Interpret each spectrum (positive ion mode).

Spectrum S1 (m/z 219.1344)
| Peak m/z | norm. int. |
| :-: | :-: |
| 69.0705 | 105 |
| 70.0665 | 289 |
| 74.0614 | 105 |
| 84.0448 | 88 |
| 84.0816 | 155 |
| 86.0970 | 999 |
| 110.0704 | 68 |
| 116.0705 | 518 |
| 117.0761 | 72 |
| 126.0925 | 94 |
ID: C9H19N2O4+; most likely C9H18N2O4 as [M+H]+. No structure assigned. Likely class: Carboxylic acids and derivatives. Estimated probability 0.88. Retention 0.4 min.
Assigned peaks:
69.0705 C5H9+ (loss of C4H10N2O4)
84.0448 C4H6NO+ (loss of C5H13NO3)
84.0816 C5H10N+ (loss of C4H9NO4)
86.0970 C5H12N+ (loss of C4H7NO4)
116.0705 C5H10NO2+ (loss of C4H9NO2)
126.0925 C7H12NO+ (loss of C2H7NO3)

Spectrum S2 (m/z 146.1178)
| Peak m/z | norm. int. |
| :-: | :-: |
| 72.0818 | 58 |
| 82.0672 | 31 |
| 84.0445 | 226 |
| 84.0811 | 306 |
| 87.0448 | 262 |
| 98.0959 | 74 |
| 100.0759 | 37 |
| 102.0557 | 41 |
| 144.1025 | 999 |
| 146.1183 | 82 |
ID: Composition C7H16NO2+; not identified further. Retention 0.3 min.

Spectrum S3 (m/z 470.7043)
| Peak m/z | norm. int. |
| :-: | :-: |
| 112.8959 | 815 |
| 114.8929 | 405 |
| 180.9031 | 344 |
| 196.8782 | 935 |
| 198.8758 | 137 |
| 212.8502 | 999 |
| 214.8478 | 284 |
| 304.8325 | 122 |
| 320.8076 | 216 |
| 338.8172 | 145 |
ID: Likely inorganic or metal-containing ion. Estimated probability 0.65. Retention 0.2 min.

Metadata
Organism or sample type: Homo sapiens
Acquired on: maXis
Preparation in this study: Saliva extracted with standard methanol extraction; C18 reversed-phase UHPLC, Bruker maXis Impact, positive mode LC-MS/MS, 12 min gradient.
This injection: time: time point 1; treatment: before tooth brushing; extract: methanol; material: saliva
Data set: SEED - Saliva Metabolomics
